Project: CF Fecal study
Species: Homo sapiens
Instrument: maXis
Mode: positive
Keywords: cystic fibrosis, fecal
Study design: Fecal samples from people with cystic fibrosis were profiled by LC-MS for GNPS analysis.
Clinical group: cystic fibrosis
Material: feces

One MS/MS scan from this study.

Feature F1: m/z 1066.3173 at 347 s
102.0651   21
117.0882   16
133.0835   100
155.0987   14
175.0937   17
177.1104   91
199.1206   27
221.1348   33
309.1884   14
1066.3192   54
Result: Fragments with one fitting formula: 102.0651 C3H8N3O+.
